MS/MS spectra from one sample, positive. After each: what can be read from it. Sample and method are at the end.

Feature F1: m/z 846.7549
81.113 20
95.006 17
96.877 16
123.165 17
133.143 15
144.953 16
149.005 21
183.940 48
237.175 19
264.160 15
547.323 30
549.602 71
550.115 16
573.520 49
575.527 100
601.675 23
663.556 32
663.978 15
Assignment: The ion is C53H100NO6+. Eluted at 3357 s.

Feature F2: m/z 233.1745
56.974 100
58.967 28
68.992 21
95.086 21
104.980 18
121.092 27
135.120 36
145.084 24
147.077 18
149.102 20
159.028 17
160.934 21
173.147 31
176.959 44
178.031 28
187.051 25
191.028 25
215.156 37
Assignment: Tentative composition C12H25O4+. This spectrum alone may not be enough to confirm it. Much of the strong signal is not assigned to this ion. Eluted at 3358 s.

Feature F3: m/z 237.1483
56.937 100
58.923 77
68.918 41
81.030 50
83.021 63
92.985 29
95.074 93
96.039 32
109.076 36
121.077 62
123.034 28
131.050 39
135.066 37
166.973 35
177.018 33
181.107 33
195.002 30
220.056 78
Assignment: No confident formula. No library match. Eluted at 3358 s.

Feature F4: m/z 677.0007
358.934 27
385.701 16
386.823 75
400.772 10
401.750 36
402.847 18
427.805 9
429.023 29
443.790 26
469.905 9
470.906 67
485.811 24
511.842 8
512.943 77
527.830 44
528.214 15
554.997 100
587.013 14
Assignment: Reads as inorganic or metal-containing ion. Eluted at 3358 s.

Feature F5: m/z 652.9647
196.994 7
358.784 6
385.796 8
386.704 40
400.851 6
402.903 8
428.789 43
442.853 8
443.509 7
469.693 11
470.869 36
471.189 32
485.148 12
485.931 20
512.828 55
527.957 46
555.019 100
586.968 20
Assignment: Reads as inorganic or metal-containing ion. Eluted at 3358 s.

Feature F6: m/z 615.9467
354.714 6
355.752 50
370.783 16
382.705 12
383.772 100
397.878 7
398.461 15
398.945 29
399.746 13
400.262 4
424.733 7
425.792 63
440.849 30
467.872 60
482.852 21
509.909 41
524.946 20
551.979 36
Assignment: Reads as inorganic or metal-containing ion. Eluted at 3358 s.

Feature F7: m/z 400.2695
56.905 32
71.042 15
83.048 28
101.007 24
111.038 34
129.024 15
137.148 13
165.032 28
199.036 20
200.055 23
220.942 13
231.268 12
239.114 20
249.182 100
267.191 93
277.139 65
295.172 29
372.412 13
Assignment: Tentative composition C21H38NO6+. Much of the strong signal is not assigned to this ion. Eluted at 3358 s.

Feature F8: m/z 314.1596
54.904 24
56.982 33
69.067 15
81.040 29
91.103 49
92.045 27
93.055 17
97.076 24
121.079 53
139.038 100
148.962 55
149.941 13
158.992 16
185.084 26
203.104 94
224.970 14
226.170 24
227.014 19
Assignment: Tentative composition C15H24NO6+. Much of the strong signal is not assigned to this ion. Eluted at 3358 s.

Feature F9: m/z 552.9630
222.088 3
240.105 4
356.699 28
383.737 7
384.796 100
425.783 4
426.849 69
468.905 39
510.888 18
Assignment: Reads as inorganic or metal-containing ion. Eluted at 3358 s.

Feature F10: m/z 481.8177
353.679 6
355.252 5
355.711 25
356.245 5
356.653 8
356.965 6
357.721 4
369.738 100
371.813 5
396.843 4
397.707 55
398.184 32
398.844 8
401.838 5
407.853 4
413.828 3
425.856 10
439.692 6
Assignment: Reads as inorganic or metal-containing ion. Eluted at 3358 s.

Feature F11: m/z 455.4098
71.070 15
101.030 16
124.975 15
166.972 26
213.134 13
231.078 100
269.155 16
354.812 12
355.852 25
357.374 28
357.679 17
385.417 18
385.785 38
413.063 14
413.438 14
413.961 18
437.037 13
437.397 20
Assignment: Losses from the precursor: H2O to 437.397. No confident formula. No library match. Eluted at 3359 s.

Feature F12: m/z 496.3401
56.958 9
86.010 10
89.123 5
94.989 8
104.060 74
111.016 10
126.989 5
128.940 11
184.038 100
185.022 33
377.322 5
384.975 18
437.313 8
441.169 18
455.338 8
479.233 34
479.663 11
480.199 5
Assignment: Tentative composition C24H51NO7P+. Eluted at 3359 s.

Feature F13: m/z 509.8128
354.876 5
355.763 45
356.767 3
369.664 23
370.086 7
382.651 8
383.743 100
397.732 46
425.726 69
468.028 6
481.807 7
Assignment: Reads as inorganic or metal-containing ion. Eluted at 3359 s.

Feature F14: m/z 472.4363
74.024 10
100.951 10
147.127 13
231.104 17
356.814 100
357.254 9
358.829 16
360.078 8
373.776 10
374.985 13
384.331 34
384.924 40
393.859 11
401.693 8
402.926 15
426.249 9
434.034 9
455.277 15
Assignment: Tentative composition C28H58NO4+. Much of the strong signal is not assigned to this ion. Eluted at 3359 s.

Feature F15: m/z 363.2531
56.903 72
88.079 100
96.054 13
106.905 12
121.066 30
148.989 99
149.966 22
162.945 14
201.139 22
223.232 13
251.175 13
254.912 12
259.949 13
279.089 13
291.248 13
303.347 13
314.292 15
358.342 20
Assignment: Tentative composition C22H35O4+. Much of the strong signal is not assigned to this ion. Eluted at 3359 s.

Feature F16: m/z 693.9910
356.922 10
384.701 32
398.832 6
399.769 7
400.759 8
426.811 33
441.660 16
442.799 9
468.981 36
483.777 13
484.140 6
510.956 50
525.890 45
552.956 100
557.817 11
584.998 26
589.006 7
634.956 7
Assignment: Reads as inorganic or metal-containing ion. Eluted at 3359 s.

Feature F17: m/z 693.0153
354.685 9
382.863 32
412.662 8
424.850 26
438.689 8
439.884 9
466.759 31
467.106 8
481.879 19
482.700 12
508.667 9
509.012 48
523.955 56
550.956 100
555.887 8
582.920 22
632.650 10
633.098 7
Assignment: Reads as inorganic or metal-containing ion. Eluted at 3359 s.

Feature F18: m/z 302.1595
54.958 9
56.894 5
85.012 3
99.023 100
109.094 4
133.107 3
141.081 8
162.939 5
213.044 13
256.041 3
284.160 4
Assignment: C14H24NO6+; most likely C14H20O6 as [M+NH4]+. No structure assigned. This scan alone may not settle the call. Eluted at 3359 s.

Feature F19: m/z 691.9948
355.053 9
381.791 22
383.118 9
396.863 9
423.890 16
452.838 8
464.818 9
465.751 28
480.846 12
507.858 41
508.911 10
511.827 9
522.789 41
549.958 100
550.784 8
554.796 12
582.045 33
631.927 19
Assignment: Reads as inorganic or metal-containing ion. Eluted at 3359 s.

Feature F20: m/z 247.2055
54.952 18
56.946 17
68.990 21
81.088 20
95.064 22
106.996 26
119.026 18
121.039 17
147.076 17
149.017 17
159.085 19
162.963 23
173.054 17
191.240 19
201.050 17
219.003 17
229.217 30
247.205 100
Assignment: No confident formula. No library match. Eluted at 3360 s.

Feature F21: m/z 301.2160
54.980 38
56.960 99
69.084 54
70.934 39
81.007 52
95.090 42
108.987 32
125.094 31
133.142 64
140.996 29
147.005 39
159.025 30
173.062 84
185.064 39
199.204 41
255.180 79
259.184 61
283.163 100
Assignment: Tentative composition C20H29O2+. Eluted at 3360 s.

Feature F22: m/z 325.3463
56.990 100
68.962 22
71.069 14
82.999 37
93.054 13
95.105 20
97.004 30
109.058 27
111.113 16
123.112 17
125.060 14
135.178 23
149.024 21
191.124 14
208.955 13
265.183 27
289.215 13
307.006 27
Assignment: No confident formula. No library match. Eluted at 3360 s.

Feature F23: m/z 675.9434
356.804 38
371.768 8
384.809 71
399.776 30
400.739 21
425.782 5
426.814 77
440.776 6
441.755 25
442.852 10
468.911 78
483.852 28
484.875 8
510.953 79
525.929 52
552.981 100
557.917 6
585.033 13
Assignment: Reads as inorganic or metal-containing ion. Eluted at 3360 s.

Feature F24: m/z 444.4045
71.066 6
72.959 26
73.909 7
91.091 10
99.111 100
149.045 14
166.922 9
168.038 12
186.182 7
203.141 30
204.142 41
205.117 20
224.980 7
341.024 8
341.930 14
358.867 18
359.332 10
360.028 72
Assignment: Tentative composition C26H54NO4+. Much of the strong signal is not assigned to this ion. Eluted at 3360 s.

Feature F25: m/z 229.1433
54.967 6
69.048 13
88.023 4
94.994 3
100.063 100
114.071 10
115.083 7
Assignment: Tentative composition C12H21O4+. Another ion of the same compound would help confirm this. Much of the strong signal is not assigned to this ion. Eluted at 3360 s.

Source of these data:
Organism or sample type: Homo sapiens
MS platform: Orbitrap Eclipse
Preparation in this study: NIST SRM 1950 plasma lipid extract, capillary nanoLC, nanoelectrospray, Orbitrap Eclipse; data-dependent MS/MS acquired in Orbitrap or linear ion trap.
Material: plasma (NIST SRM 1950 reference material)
Method: MS/MS in quadrupole linear ion trap
Data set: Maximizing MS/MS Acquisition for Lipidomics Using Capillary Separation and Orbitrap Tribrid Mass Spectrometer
Keywords: lipidomics, nanoLC, tribrid instrument
MassIVE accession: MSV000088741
